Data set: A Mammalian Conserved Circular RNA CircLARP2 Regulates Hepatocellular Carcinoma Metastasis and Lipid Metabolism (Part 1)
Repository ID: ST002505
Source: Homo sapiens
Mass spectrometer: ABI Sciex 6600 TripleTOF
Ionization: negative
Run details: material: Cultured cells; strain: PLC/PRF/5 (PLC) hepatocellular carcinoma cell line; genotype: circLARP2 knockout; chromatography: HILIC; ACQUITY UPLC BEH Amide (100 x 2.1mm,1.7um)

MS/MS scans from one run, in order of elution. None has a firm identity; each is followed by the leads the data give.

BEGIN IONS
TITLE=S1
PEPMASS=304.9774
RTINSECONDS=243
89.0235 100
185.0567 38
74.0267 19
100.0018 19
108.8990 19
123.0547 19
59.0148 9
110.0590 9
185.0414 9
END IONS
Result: Ion formula probably C9H5O12-. Possibly formed in the source. Some main peaks are unassigned, so the spectrum may be mixed.

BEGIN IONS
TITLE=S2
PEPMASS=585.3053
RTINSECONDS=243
585.3043 100 C26H50O12P- precursor
269.2475 14 C17H33O2-
152.9957 11 C3H6O5P-
534.2857 11
564.3339 11
241.0061 7
315.0587 7
405.2358 7
89.0248 4 C3H5O3-
144.0729 4
217.0075 4 C11H6O3P-
258.1180 4
270.8477 4
315.0387 4
END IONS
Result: Probably LPI 17:0, C26H51O12P, as [M-H]-. Estimated probability 0.77.

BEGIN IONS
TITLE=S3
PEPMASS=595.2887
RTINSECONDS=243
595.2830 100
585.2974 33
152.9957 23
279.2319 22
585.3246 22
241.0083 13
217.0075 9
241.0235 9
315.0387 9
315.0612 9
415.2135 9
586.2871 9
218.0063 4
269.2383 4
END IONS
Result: The ion is C27H48O12P-.

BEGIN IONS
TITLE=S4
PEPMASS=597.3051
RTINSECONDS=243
597.3005 100
281.2431 6
152.9957 6 C3H6O5P-
241.0083 5
417.2403 5 C21H38O6P- loss of C6H12O6
315.0437 3
595.2933 1
282.2455 1
585.2974 1
595.2521 1
595.4064 1
595.4304 1
END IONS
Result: The ion is C27H50O12P-. Class: Glycerophospholipids. A better scan would help confirm this. Estimated probability 0.98.

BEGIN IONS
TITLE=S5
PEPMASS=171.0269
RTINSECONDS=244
89.0235 100 C3H5O3- loss of C2H3NaO2
59.0126 45 C2H3O2- loss of C3H5NaO3
43.0212 30
41.0004 6 H2NaO- loss of C5H6O4
44.9992 6 CHO2- loss of C4H7NaO3
71.0174 6
73.0279 6
END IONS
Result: Ion formula probably C5H8NaO5-. This ion alone may not settle the call. Estimated probability 0.60.

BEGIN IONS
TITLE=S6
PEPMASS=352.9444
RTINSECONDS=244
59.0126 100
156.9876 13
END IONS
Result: Likely salt cluster ion: C6H12O10PK2-. Estimated probability 0.96.

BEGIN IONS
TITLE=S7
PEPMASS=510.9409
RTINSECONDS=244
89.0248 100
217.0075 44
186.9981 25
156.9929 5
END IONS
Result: Fragments with one fitting formula: 89.0248 C3H5O3-. Possible markers: 89.0248 (lactate). Ranked ion formulas (unconfirmed): C16H12ClO13S2- (93% of fragment height).

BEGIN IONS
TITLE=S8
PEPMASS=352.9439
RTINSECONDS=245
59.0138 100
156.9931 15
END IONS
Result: Likely salt cluster ion: C6H12O10PK2-. Estimated probability 0.96.

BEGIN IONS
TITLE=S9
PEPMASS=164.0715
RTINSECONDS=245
103.0557 100 C8H7- loss of CH3NO2
72.0120 58
77.0418 23
END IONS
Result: Likely Phenylalanine, NC(Cc1ccccc1)C(=O)O (C9H11NO2, [M-H]-). Class: Carboxylic acids and derivatives. A better scan would help confirm this. Estimated probability 0.80.
Structure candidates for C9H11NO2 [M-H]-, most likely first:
Phenylalanine, NC(Cc1ccccc1)C(=O)O: 0.80
2-amino-2-cyclohepta-2,4,6-trien-1-ylacetic acid, NC(C(=O)O)C1C=CC=CC=C1: 0.04
other: 0.16

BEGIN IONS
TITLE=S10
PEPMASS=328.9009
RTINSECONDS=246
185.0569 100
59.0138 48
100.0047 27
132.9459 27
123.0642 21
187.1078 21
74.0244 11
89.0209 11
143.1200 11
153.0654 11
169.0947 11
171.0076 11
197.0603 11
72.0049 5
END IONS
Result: Likely salt cluster ion: C4H9O8ClPK2-. A better scan would help confirm this. Estimated probability 0.87.

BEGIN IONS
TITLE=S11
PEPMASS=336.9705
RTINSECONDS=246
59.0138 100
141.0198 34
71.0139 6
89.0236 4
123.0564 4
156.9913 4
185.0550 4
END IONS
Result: Likely salt cluster ion: C8H12O8NaK2-. Estimated probability 0.82.

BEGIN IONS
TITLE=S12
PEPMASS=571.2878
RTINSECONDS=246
571.2923 100 C25H48O12P- precursor
255.2323 11 C16H31O2-
241.0086 8
152.9907 5
315.0565 4
391.2278 4 C19H36O6P- loss of C6H12O6
59.0127 2 C2H3O2-
141.0148 2
569.4936 2
78.9554 1
89.0236 1 C3H5O3-
156.9878 1
314.9593 1
569.4667 1
END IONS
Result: A weak lead: LPI 16:0, C25H49O12P, [M-H]-. Estimated probability 0.54.

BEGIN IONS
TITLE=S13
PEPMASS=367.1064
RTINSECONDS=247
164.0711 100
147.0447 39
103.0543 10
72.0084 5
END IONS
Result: Fragments with one fitting formula: 72.0084 C2H2NO2-. Ranked ion formulas (unconfirmed): C16H20N2O6P- (100% of fragment height); C23H15N2O3- (100% of fragment height).

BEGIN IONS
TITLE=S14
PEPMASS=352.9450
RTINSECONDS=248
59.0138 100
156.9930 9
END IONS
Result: Likely salt cluster ion: C6H12O10PK2-. Estimated probability 0.96.

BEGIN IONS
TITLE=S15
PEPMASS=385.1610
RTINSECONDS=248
164.0693 100
147.0464 17 C9H7O2-
59.0127 12 C2H3O2-
89.0235 12 C3H5O3-
119.0309 10
100.0384 7
101.0260 4
72.0108 3
103.0543 3
END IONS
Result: Ion formula probably C17H25N2O8-. Estimated probability 0.59.

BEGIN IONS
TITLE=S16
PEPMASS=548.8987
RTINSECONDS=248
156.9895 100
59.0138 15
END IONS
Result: Likely salt cluster ion: C6H8O14F6P2Na3-. Estimated probability 0.84.

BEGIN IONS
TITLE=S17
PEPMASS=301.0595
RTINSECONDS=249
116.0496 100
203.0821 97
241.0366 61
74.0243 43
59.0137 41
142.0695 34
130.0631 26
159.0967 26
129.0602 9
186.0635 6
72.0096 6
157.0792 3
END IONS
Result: Mass differences fit C2H4O2 to 241.0366, H3PO4 to 203.0821. Fragments with one fitting formula: 74.0243 C2H4NO2-, 72.0096 C2H2NO2-, 59.0137 C2H3O2-. Possible markers: 74.0243 (glycinate). Ranked ion formulas (unconfirmed): C10H13ClF3N2O3- (93% of fragment height).

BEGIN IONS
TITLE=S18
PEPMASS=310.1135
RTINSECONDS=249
89.0248 100 C3H5O3-
203.0841 11
59.0137 8 C2H3O2-
116.0481 5
241.0301 5
100.0425 4
43.0203 3
142.0678 2
159.0932 2
END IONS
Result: Ion formula probably C11H20NO9-. Estimated probability 0.70.

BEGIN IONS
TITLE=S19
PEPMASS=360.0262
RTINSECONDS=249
164.0710 100 C9H10NO2- loss of C8H5BrO
147.0446 19 C9H7O2-
59.0126 5 C2H3O2-
72.0084 5 C2H2NO2-
103.0528 2
156.9911 2
END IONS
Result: Ion formula probably C17H15BrNO3-. Estimated probability 0.59.
Structure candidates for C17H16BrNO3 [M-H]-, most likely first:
2-[[2-(3-bromophenyl)acetyl]amino]-3-phenylpropanoic acid, O=C(Cc1cccc(Br)c1)NC(Cc1ccccc1)C(=O)O: 0.11
O=C(Cc1ccccc1Br)NC(Cc1ccccc1)C(=O)O (in silico): 0.05
2-[[2-(4-bromophenyl)acetyl]amino]-3-phenylpropanoic acid, O=C(Cc1ccc(Br)cc1)NC(Cc1ccccc1)C(=O)O: 0.03
other: 0.81

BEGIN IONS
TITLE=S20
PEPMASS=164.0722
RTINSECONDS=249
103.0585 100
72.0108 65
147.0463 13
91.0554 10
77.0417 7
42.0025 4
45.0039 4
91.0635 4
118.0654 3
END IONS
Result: The ion is C9H10NO2-. A better scan would help confirm this. Some main peaks are unassigned, so the spectrum may be mixed.

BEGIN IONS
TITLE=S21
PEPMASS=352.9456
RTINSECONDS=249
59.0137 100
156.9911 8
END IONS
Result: Likely salt cluster ion: C6H12O10PK2-. Estimated probability 0.96.

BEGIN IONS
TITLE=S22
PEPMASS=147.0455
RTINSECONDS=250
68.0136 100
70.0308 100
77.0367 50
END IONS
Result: Ion formula probably C9H7O2-. A better scan would help confirm this. Some main peaks are unassigned, so the spectrum may be mixed.

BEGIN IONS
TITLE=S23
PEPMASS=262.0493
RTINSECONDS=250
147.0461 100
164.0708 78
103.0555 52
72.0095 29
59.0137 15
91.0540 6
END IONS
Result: Mass differences fit H3PO4 to 164.0708. Ranked ion formulas (unconfirmed): C9H13NO6P- (100% of fragment height); C10H13ClNO5- (100% of fragment height). If right, neutral C9H14NO6P, [M-H]-. If C9H13NO6P-: main product ions: 164.0708 C9H10NO2-, 103.0555 C8H7-, 91.0540 C7H7-, 72.0095 C2H2NO2-, 59.0137 C2H3O2-.

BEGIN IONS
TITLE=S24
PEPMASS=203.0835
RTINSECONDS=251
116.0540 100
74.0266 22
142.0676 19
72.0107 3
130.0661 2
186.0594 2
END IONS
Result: The ion is C11H11N2O2-. Some main peaks are unassigned, so the spectrum may be mixed.

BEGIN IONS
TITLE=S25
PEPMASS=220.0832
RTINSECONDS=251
59.0126 100 C2H3O2- loss of C6H11NO4
58.0291 3
END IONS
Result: [M-H]- of C8H15NO6; a weak lead is N-acetylglucosamine, CC(=O)NC1C(O)OC(CO)C(O)C1O or something close to it. Estimated probability 0.52.
Structure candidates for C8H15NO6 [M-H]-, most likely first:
N-Acetyl-D-Mannosamine, CC(=O)NC(C=O)C(O)C(O)C(O)CO: 0.30
N-acetylglucosamine, CC(=O)NC1C(O)OC(CO)C(O)C1O: 0.06
other: 0.64

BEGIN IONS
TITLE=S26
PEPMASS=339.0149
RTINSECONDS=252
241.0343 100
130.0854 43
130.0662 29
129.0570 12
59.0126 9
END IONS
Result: Fragments with one fitting formula: 130.0662 C9H8N-, 59.0126 C2H3O2-.

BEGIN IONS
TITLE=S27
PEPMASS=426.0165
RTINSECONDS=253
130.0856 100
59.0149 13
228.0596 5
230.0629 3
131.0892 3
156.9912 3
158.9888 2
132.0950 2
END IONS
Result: Fragments with one fitting formula: 59.0149 C2H3O2-.

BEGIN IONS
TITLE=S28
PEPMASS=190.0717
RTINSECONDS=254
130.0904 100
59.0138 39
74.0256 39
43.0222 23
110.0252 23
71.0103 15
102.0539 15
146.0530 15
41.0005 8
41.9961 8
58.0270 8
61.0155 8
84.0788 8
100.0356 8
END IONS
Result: The ion is C7H12NO5-. A better scan would help confirm this. Some main peaks are unassigned, so the spectrum may be mixed.

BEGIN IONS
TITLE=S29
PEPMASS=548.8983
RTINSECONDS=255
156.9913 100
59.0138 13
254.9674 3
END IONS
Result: Likely salt cluster ion: C6H8O14F6P2Na3-. Estimated probability 0.84.
